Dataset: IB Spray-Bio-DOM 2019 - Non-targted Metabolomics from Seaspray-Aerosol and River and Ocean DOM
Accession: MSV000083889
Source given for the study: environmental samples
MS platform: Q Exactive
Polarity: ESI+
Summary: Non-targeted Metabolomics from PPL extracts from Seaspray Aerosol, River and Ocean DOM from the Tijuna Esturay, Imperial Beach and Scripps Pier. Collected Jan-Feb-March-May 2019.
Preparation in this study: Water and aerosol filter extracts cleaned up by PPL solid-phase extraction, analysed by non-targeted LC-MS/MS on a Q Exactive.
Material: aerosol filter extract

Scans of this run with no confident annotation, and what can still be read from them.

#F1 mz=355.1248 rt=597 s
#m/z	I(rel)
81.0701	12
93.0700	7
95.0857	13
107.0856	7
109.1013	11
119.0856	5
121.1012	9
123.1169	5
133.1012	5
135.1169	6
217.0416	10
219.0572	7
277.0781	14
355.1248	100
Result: Neutral losses: C6H6 to 277.0781. Candidate ion formulas, none certain: C20H17F2N2O2+ (score 0.58, explains 100%); C14H19N4O7+ (score 0.25, explains 89%); C17H24ClN2O2S+ (score 0.12, explains 100%). Top candidate: [M+H]+ of C20H16F2N2O2. Under C20H17F2N2O2+: main product ions: 219.0572 C11H8FN2O2+, 217.0416 C11H6FN2O2+, 119.0856 C9H11+, 109.1013 C8H13+, 107.0856 C8H11+, 95.0857 C7H11+, 93.0700 C7H9+, 81.0701 C6H9+. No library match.

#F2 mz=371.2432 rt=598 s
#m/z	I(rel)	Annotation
81.0701	44	C6H9+
83.0858	36	C6H11+
93.0700	20	C7H9+
95.0857	39	C7H11+
97.1013	89	C7H13+
107.0856	42	C8H11+
109.1013	49	C8H13+
121.1012	25
123.1169	17	C9H15+
125.0963	100	C8H13O+
127.1119	55	C8H15O+
189.1124	67	C9H17O4+ (C11H18O2 lost)
227.1277	25	C12H19O4+ (C8H16O2 lost)
371.2427	64	precursor
Result: Likely formula C20H34O6 ([M+H]+, ion C20H35O6+).

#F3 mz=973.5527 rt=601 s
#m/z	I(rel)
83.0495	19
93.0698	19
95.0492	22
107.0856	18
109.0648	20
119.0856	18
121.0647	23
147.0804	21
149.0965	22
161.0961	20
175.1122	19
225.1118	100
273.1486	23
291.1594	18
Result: Small ions: 149.0965 C10H13O+, 121.0647 C8H9O+, 119.0856 C9H11+, 109.0648 C7H9O+, 107.0856 C8H11+, 95.0492 C6H7O+, 93.0698 C7H9+, 83.0495 C5H7O+. No confident formula. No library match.

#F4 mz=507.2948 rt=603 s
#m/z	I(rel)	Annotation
81.0701	6	C6H9+
93.0700	4	C7H9+
95.0856	7	C7H11+
107.0856	7	C8H11+
109.1013	7	C8H13+
125.0962	11	C8H13O+
127.1118	6	C8H15O+
137.0962	26	C9H13O+
153.0911	5	C9H13O2+
165.0910	7	C10H13O2+
211.0966	100	C11H15O4+
363.1805	19	C20H27O6+ (C8H16O2 lost)
381.1910	59	C20H29O7+ (C8H14O lost)
507.2942	35	precursor
Result: Ion formula probably C28H43O8+.

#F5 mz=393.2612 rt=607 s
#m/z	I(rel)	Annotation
81.0701	9	C6H9+
83.0857	4	C6H11+
85.0650	5	C5H9O+
93.0700	6	C7H9+
95.0856	12	C7H11+
107.0856	7	C8H11+
109.1013	10	C8H13+
119.0857	5	C9H11+
121.1013	6
123.1169	5	C9H15+
133.1013	5
135.1168	5	C10H15+
335.2197	13	C18H32NaO4+ (C3H6O lost)
393.2628	100	precursor
Result: Ion formula probably C21H38NaO5+. This ion alone may not settle the call.

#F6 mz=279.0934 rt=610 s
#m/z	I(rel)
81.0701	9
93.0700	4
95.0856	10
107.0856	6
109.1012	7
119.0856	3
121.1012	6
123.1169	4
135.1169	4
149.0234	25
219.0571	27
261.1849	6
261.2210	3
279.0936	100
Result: Ion formula probably C18H16OP+. This spectrum alone may not be enough to confirm it.

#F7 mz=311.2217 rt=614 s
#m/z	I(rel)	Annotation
81.0701	50	C6H9+
91.0543	35	C7H7+
95.0856	66	C7H11+
100.0757	58
107.0855	27	C8H11+
109.1012	39	C8H13+
116.0529	100
121.1013	30
123.1169	27	C9H15+ (C9H16O4 lost)
156.1385	60
172.1155	61
247.2058	29	C17H27O+ (CH2O2 + H2O lost)
275.2011	55	C18H27O2+ (2 H2O lost)
293.2109	57	C18H29O3+ (H2O lost)
Result: Composition C18H31O4+; not identified further.

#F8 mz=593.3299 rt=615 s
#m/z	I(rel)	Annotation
81.0700	5	C6H9+
95.0857	4	C7H11+
97.1013	3	C7H13+
107.0856	4	C8H11+
109.1013	11	C8H13+
121.1012	3
123.1168	3	C9H15+
125.0963	5	C8H13O+
195.0994	10	C9H16NaO3+
211.0940	3	C9H16NaO4+
227.1270	4	C12H19O4+
405.2249	12	C21H34NaO6+ (C9H16O4 lost)
421.2201	14	C21H34NaO7+ (C9H16O3 lost)
593.3292	100	precursor
Result: Ion formula probably C30H50NaO10+.

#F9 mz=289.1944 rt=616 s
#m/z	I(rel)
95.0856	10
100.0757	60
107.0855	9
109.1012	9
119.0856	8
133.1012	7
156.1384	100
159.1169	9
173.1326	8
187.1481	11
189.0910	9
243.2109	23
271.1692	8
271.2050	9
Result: Small ions: 173.1326 C13H17+, 159.1169 C12H15+, 156.1384 C9H18NO+, 119.0856 C9H11+, 109.1012 C8H13+, 107.0855 C8H11+, 100.0757 C5H10NO+, 95.0856 C7H11+. Candidate ion formulas, none certain: C14H29N2O2S+ (score 0.32, explains 81%). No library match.

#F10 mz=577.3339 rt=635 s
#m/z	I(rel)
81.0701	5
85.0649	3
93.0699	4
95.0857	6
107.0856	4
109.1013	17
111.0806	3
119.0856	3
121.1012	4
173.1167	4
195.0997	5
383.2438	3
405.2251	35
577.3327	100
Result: Small ions: 119.0856 C9H11+, 111.0806 C7H11O+, 109.1013 C8H13+, 107.0856 C8H11+, 95.0857 C7H11+, 93.0699 C7H9+, 85.0649 C5H9O+, 81.0701 C6H9+. Candidate ion formulas, none certain: C30H50NaO9+ (score 0.15, explains 95%). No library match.

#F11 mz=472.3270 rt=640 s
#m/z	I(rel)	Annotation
85.1013	28	C6H13+
87.0442	71	C4H7O2+
89.0598	24
103.0390	100	C4H7O3+
121.0649	50	C8H9O+
131.0704	20	C6H11O3+
135.0805	44
149.0962	24	C10H13O+
165.0911	27	C10H13O2+
177.0911	25	C11H13O2+
179.1067	19	C11H15O2+
197.1173	66	C11H17O3+
265.1436	23
329.1598	39	C16H25O7+ (C9H21N lost)
Result: [M+NH4]+ of C25H42O7; a weak lead is CCCCCCCCCc1ccc(OCCOCCOCCOCCOCC(=O)O)cc1 or something close to it.
Structure candidates for C25H42O7 [M+NH4]+, most likely first: CCCCCCCCCc1ccc(OCCOCCOCCOCCOCC(=O)O)cc1 (0.21) | CCC(C)CCC(CC)c1ccc(OCCOCCOCCOCCOCC(=O)O)cc1 (0.09) | CCCCCCC(C)(C)c1ccc(OCCOCCOCCOCCOCC(=O)O)cc1 (in silico) (0.05) | not listed (0.65)

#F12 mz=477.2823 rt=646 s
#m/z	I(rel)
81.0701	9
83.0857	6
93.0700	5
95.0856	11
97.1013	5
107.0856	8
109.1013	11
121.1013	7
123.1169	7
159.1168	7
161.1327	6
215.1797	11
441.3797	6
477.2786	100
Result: Candidate ion formulas, none certain: C29H35F2N4+ (score 0.76, explains 95%); C31H41O2S+ (score 0.08, explains 95%). Top candidate: [M+H]+ of C29H34F2N4. Under C29H35F2N4+: assigned ions: 215.1797 C16H23+, 161.1327 C12H17+, 159.1168 C12H15+, 123.1169 C9H15+, 109.1013 C8H13+, 107.0856 C8H11+, 97.1013 C7H13+, 95.0856 C7H11+, 93.0700 C7H9+, 83.0857 C6H11+, 81.0701 C6H9+. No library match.

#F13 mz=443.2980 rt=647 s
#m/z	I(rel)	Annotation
81.0701	3	C6H9+
83.0857	2	C6H11+
93.0698	1	C7H9+
95.0856	3	C7H11+
97.1014	2	C7H13+
107.0856	2	C8H11+
109.1013	3	C8H13+
119.0855	1	C9H11+
121.1013	2
123.1169	2	C9H15+
133.1014	2
135.1171	2	C10H15+
385.2928	15	C20H42NaO5+ (C2H2O2 lost)
443.2979	100	precursor
Result: Likely formula C22H44O7 ([M+Na]+, ion C22H44NaO7+). This ion alone may not settle the call.

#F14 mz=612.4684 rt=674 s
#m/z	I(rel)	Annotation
83.0858	17	C6H11+
89.0599	25	C4H9O2+
95.0858	13	C7H11+
97.1013	23	C7H13+
101.0964	22	C6H13O+
111.1171	14	C8H15+
113.1326	35	C8H17+
117.0548	44	C5H9O3+
117.0911	100	C6H13O2+
133.0861	22
145.1225	61	C8H17O2+
163.1330	16	C8H19O3+
171.1745	21	C11H23O+
229.2165	23	C14H29O2+
Result: Likely formula C31H62O10 ([M+NH4]+, ion C31H66NO10+).

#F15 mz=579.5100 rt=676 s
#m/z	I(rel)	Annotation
81.0702	15	C6H9+
83.0858	11	C6H11+
95.0856	25	C7H11+
97.1013	10	C7H13+
107.0856	9	C8H11+
109.1013	17	C8H13+
121.1013	12
123.1170	9	C9H15+
163.1481	9	C12H19+
180.1750	16	C12H22N+
226.1805	100	C13H24NO2+
244.1909	10	C13H26NO3+
319.3004	15	C22H39O+
336.3268	9	C22H42NO+
Result: Ion formula probably C35H67N2O4+. This ion alone may not settle the call.
